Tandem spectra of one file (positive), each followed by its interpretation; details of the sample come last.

{"spectrum": "S1", "precursor": 171.1017, "chargeState": "1+", "mz_array": [79.055,81.070,83.049,83.086,86.097,89.071,93.070,97.065,100.112,107.086,111.044,111.080,113.107,125.096,128.144,139.076,142.147,153.091,171.101], "intensity_array": [2,1,3,100,2,1,2,2,40,29,1,3,3,24,1,2,12,1,1], "assignment": ["","","","C6H11+ loss of C3H4O3","","","","","","C8H11+ loss of CH2O2 + H2O","","","","C8H13O+ loss of CH2O2","","","","","C9H15O3+ precursor"]}
Result: Likely formula C9H14O3 ([M+H]+, ion C9H15O3+). Class: Lactones. Confidence 0.90. Eluted at 5.0 min.

{"spectrum": "S2", "precursor": 440.1915, "mz_array": [225.127,253.123,255.139,257.117,271.133,281.118,285.118,295.133,299.128,313.144,317.139,323.128,327.123,331.154,341.139,345.134,359.112,359.149,363.145,369.134,377.115,377.163,387.105,387.144,405.115,405.157,423.169,440.186], "intensity_array": [17,17,16,18,20,18,17,25,26,30,17,18,19,19,49,23,18,65,19,24,21,38,16,71,28,100,60,16], "assignment": ["C16H17O+","","","C16H17O3+","C17H19O3+","C18H17O3+","C10H21O9+","C19H19O3+","C18H19O4+","C19H21O4+","C18H21O5+","C20H19O4+","C19H19O5+","C19H23O5+","C20H21O5+ loss of CH9NO4","C19H21O6+ loss of C2H9NO3","","C20H23O6+ loss of CH7NO3","C19H23O7+ loss of C2H7NO2","C21H21O6+ loss of H9NO3","","","","C21H23O7+ loss of 2 H2O + NH3","","","",""]}
Result: Likely formula C21H26O9 ([M+NH4]+, ion C21H30NO9+). Confidence 0.96. Eluted at 4.7 min.

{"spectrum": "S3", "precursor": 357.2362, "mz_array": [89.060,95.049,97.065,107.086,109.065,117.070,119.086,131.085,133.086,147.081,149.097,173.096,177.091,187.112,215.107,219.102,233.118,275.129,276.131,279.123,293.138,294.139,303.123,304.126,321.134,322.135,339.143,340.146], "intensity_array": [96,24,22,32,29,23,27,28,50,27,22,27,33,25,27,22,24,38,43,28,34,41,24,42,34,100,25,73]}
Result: Fragments with one fitting formula: 149.097 C10H13O+, 133.086 C6H13O3+, 131.085 C10H11+, 119.086 C9H11+, 117.070 C9H9+, 109.065 C7H9O+, 107.086 C8H11+, 97.065 C6H9O+, 95.049 C6H7O+, 89.060 C4H9O2+. Formula: undetermined. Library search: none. Eluted at 4.7 min.

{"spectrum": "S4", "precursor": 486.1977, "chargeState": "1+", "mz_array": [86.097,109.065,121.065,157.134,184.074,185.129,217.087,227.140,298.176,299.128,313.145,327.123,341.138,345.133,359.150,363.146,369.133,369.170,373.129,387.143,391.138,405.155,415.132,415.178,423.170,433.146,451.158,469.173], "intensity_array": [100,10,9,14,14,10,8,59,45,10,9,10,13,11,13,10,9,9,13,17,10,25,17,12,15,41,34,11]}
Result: Tentative composition C22H32NO11+. Eluted at 4.7 min.

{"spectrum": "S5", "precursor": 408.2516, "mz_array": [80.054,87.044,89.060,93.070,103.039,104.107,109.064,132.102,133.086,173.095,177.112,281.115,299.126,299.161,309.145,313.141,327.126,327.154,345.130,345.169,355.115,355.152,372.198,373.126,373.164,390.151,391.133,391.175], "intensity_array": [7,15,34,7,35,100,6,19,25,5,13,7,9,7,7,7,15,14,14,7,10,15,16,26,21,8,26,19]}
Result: Fragments with one fitting formula: 133.086 C6H13O3+, 132.102 C6H14NO2+, 104.107 C5H14NO+, 103.039 C4H7O3+, 93.070 C7H9+, 89.060 C4H9O2+, 87.044 C4H7O2+. Formula: undetermined. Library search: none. Eluted at 5.1 min.

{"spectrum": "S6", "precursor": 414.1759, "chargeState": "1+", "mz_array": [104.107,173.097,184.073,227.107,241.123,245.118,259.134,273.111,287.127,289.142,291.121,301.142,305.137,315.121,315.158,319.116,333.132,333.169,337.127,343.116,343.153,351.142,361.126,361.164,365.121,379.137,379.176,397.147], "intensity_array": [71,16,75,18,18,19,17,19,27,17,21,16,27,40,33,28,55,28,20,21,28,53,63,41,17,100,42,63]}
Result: Fragments with one fitting formula: 104.107 C5H14NO+. Formula: undetermined. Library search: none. Eluted at 4.9 min.

{"spectrum": "S7", "precursor": 248.1495, "chargeState": "1+", "mz_array": [79.054,83.086,93.070,95.086,97.065,107.086,109.065,111.081,113.096,125.096,135.081,139.076,141.055,153.055,153.091,155.070,155.107,163.075,171.102,181.086,199.097,213.076,213.112,216.123], "intensity_array": [1,36,2,1,46,7,31,4,2,11,2,2,100,1,16,3,1,6,8,7,99,1,2,2], "assignment": ["","C6H11+","","","C6H9O+","C8H11+","C7H9O+","","","C8H13O+","","","","","C9H13O2+ loss of C2H9NO3","","","C10H11O2+ loss of CH11NO3","C9H15O3+ loss of C2H7NO2","C10H13O3+ loss of CH9NO2","C10H15O4+ loss of CH7NO","","",""]}
Result: Likely formula C11H18O5 ([M+NH4]+, ion C11H22NO5+). Confidence 0.99. Eluted at 4.7 min.

{"spectrum": "S8", "precursor": 214.1438, "chargeState": "1+", "mz_array": [93.070,107.086,133.101,135.117,161.096,179.107,197.117], "intensity_array": [2,6,5,15,6,26,100], "assignment": ["","C8H11+","C10H13+ loss of CH7NO3","C10H15+ loss of CH5NO3","C11H13O+ loss of 2 H2O + NH3","C11H15O2+ loss of H2O + NH3","C11H17O3+ loss of NH3"]}
Result: Likely Loliolide, CC1(C)CC(O)CC2(C)OC(=O)C=C12 (C11H16O3, [M+NH4]+). Confidence 0.77. Eluted at 4.9 min.
Structure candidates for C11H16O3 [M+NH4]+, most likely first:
- Loliolide, CC1(C)CC(O)CC2(C)OC(=O)C=C12 (0.77)
- 8-hydroxy-5,5-dimethyl-4-oxatricyclo[5.2.1.02,6]decan-3-one, CC1(C)OC(=O)C2C3CC(O)C(C3)C21 (0.07)
- none of these (0.16)

{"spectrum": "S9", "precursor": 362.1943, "chargeState": "1+", "mz_array": [83.049,85.029,89.060,107.026,109.065,131.034,133.086,137.060,151.052,177.112,184.074,195.079,207.102,221.118,253.105,263.128,267.123,281.104,281.135,291.123,295.118,299.113,309.133,327.108,327.144,344.155,345.169,362.196], "intensity_array": [10,25,100,96,13,46,67,13,82,15,15,34,10,12,10,15,12,13,13,14,12,14,28,13,27,11,71,22], "assignment": ["C5H7O+","C4H5O2+","C4H9O2+","C4H8ClO+","C7H9O+","C5H7O4+","C6H13O3+","C8H9O2+","C6H12ClO2+","C8H17O4+","C6H15ClNO3+","C8H16ClO3+","","","","","","","","","","","","","","","","C14H33ClNO7+ precursor"]}
Result: [M+NH4]+ of C14H29ClO7; a weak lead is OCCOCCOCCOCCOCCOCCOCCCl or something close to it. Confidence 0.51. Eluted at 4.7 min.
Structure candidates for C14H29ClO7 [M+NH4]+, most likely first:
- OCCOCCOCCOCCOCCOCCOCCCl (0.43)
- none of these (0.57)

{"spectrum": "S10", "precursor": 376.2484, "chargeState": "1+", "mz_array": [81.070,97.065,99.044,107.086,125.060,135.081,136.112,151.075,164.107,182.118,207.102,235.096,253.107,263.092,267.123,277.107,281.102,295.118,295.153,305.138,309.098,313.129,323.113,323.145,341.123,341.160,358.166,376.249], "intensity_array": [1,1,1,1,1,1,3,1,25,11,1,2,1,1,1,1,2,3,1,1,1,2,2,2,3,2,1,100], "assignment": ["C6H9+","C6H9O+","C5H7O2+","C8H11+","C7H9O2+","C9H11O+","C9H14N+","C9H11O2+","C10H14NO+","C10H16NO2+","C12H15O3+","","","","","","","","","","","","","","","","","C22H34NO4+ precursor"]}
Result: Likely formula C22H33NO4 ([M+H]+, ion C22H34NO4+). Confidence 0.77. Eluted at 5.0 min.

{"spectrum": "S11", "precursor": 260.1859, "chargeState": "1+", "mz_array": [99.044,101.060,107.086,109.065,111.081,113.060,119.086,123.081,127.075,137.096,151.076,155.107,165.091,169.086,179.107,183.102,193.087,197.118,207.102,207.138,211.060,211.096,213.986,215.128,219.099,225.113,241.981,243.123], "intensity_array": [37,17,18,26,18,38,16,21,24,19,30,100,51,30,39,67,24,26,37,16,25,27,29,18,32,64,49,50], "assignment": ["C5H7O2+","C5H9O2+","C8H11+","C7H9O+","C7H11O+","C6H9O2+","C9H11+","C8H11O+","C7H11O2+","C9H13O+","","C9H15O2+","C10H13O2+ loss of C3H13NO2","","C11H15O2+ loss of C2H11NO2","C10H15O3+ loss of C3H11NO","","C11H17O3+ loss of C2H9NO","","C13H19O2+ loss of 2 H2O + NH3","","","","C11H19O4+ loss of C2H7N","","","",""]}
Result: Likely formula C13H22O4 ([M+NH4]+, ion C13H26NO4+). Confidence 0.90. Eluted at 4.9 min.

{"spectrum": "S12", "precursor": 406.2205, "chargeState": "1+", "mz_array": [83.049,86.097,87.044,89.060,93.070,95.049,97.065,107.026,109.065,119.086,133.086,135.081,139.076,151.052,151.075,153.054,177.112,184.074,189.091,195.079,227.128,325.136,343.156,353.122,371.151,388.176,389.199,406.226], "intensity_array": [6,5,4,100,6,6,5,82,6,5,61,8,5,70,5,6,18,16,4,37,5,5,5,5,9,6,43,13], "assignment": ["C5H7O+","","C4H7O2+","C4H9O2+","C7H9+","C6H7O+","C6H9O+","C4H8ClO+","C7H9O+","C9H11+","C6H13O3+","C9H11O+","C8H11O2+","C6H12ClO2+","C9H11O2+","","C8H17O4+","C6H15ClNO3+","C12H13O2+","C8H16ClO3+","","","","","","","",""]}
Result: [M+NH4]+ of C16H33ClO8; best candidate, uncertain: OCCOCCOCCOCCOCCOCCOCCOCCCl. Class: Organooxygen compounds. Confidence 0.66. Eluted at 4.9 min.
Structure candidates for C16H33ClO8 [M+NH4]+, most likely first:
- OCCOCCOCCOCCOCCOCCOCCOCCCl (0.66)
- none of these (0.34)

{"spectrum": "S13", "precursor": 740.4641, "chargeState": "1+", "mz_array": [75.998,84.972,86.096,87.044,89.060,104.107,112.148,117.091,128.054,131.070,133.086,147.963,175.096,177.112,184.073,723.448], "intensity_array": [2,2,3,23,100,2,2,6,3,7,63,2,5,16,10,4], "assignment": ["","","","C4H7O2+","C4H9O2+ from *CCOCCO","","","C6H13O2+","","C6H11O3+","C6H13O3+ from *CCOCCOCCO","","C8H15O4+","C8H17O4+ from *CCOCCOCCOCCO","",""]}
Result: Likely HO-PEG16-OH, OCCOCCOCCOCCOCCOCCOCCOCCOCCOCCOCCOCCOCCOCCOCCOCCO (C32H66O17, [M+NH4]+). Class: Organooxygen compounds. Confidence 0.82. Eluted at 4.8 min.
Structure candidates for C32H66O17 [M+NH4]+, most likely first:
- HO-PEG16-OH, OCCOCCOCCOCCOCCOCCOCCOCCOCCOCCOCCOCCOCCOCCOCCOCCO (0.82)
- none of these (0.18)

{"spectrum": "S14", "precursor": 242.1752, "chargeState": "1+", "mz_array": [93.070,97.029,99.044,105.070,106.073,107.086,108.089,111.080,112.084,119.086,123.080,133.101,135.117,137.096,147.080,161.096,164.117,165.091,166.095,168.058,179.107,182.127,189.091,197.117,207.102,224.137,225.113,242.172], "intensity_array": [8,11,9,8,8,19,9,9,9,8,9,14,19,8,9,17,12,20,10,11,40,27,9,100,27,36,41,13], "assignment": ["C7H9+","C5H5O2+","C5H7O2+","C8H9+","","C8H11+","","C7H11O+","","C9H11+","C8H11O+","C10H13+","C10H15+","C9H13O+","C10H11O+ loss of C3H13NO2","C11H13O+ loss of C2H11NO2","","C10H13O2+ loss of C3H11NO","","","C11H15O2+ loss of C2H9NO","","","C11H17O3+ loss of C2H7N","","","",""]}
Result: Tentative composition C13H24NO3+. Confidence 0.88. Eluted at 4.9 min.

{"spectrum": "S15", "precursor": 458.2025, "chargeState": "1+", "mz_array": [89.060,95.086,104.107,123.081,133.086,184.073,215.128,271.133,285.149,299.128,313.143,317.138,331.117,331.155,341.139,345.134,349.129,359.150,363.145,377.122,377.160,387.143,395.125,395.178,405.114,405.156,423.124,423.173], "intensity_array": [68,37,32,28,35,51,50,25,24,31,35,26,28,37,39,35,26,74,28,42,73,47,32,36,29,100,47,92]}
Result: Fragments with one fitting formula: 133.086 C6H13O3+, 123.081 C8H11O+, 104.107 C5H14NO+, 95.086 C7H11+, 89.060 C4H9O2+. Formula: undetermined. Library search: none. Eluted at 4.7 min.

{"spectrum": "S16", "precursor": 696.4379, "chargeState": "1+", "mz_array": [87.044,89.060,107.071,117.091,131.070,133.086,175.096,177.112,184.074,221.138,283.174,679.411], "intensity_array": [17,100,1,2,5,59,2,14,4,2,1,3], "assignment": ["C4H7O2+","C4H9O2+ from *CCOCCO","","","C6H11O3+","C6H13O3+ from *CCOCCOCCO","","C8H17O4+ from *CCOCCOCCOCCO","","","",""]}
Result: Likely HO-PEG15-OH, OCCOCCOCCOCCOCCOCCOCCOCCOCCOCCOCCOCCOCCOCCOCCO (C30H62O16, [M+NH4]+). Class: Organooxygen compounds. Confidence 0.89. Eluted at 4.6 min.
Structure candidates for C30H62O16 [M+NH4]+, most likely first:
- HO-PEG15-OH, OCCOCCOCCOCCOCCOCCOCCOCCOCCOCCOCCOCCOCCOCCOCCO (0.89)
- none of these (0.11)

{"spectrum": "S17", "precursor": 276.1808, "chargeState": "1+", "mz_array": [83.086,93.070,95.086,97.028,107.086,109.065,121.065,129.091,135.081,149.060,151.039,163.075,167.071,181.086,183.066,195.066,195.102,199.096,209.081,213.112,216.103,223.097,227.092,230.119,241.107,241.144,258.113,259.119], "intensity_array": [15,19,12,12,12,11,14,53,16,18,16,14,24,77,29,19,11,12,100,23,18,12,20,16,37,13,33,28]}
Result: Precursor loses H2O + NH3 to 241.144. Fragments with one fitting formula: 129.091 C7H13O2+, 95.086 C7H11+, 83.086 C6H11+. Formula: undetermined. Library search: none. Eluted at 4.9 min.

{"spectrum": "S18", "precursor": 442.2074, "chargeState": "1+", "mz_array": [104.107,135.044,143.026,245.059,255.139,271.133,283.134,287.128,297.148,301.143,315.123,315.159,343.117,343.154,347.113,347.149,361.128,361.166,365.161,371.149,379.135,379.181,389.122,389.160,407.133,407.171,425.136,425.186], "intensity_array": [29,33,79,57,28,28,29,27,28,31,33,40,37,65,27,29,75,63,30,48,57,33,65,92,100,89,66,34], "assignment": ["","C8H7O2+","","","","","C18H19O3+","","C19H21O3+","C18H21O4+","C18H19O5+","C19H23O4+","C19H19O6+ loss of C2H13NO3","C20H23O5+ loss of CH9NO4","C18H19O7+ loss of C3H13NO2","C19H23O6+ loss of C2H9NO3","C19H21O7+ loss of C2H11NO2","C20H25O6+ loss of CH7NO3","C19H25O7+ loss of C2H7NO2","C21H23O6+ loss of H9NO3","","","","C21H25O7+ loss of 2 H2O + NH3","","C21H27O8+ loss of H2O + NH3","",""]}
Result: Composition C21H32NO9+; not identified further. Confidence 0.94. Eluted at 4.9 min.

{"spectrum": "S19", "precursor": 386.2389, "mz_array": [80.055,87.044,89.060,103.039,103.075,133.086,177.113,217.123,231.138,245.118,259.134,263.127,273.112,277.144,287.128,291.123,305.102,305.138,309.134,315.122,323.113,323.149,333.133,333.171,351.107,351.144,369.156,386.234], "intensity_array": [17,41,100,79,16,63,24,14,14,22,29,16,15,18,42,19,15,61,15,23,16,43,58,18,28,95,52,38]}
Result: Likely formula C16H32O9 ([M+NH4]+, ion C16H36NO9+). Some main peaks are unassigned, so the spectrum may be mixed. Eluted at 4.9 min.

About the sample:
Source given for the study: Ocean Environmental Samples
Mass spectrometer: Q Exactive
Study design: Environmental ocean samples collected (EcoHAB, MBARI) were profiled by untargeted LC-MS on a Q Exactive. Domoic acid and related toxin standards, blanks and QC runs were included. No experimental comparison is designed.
Sample: method: Q Exactive
Study: 220420 EcoHABMBARI0421 EnvMetabOrbi
Keywords: Ocean
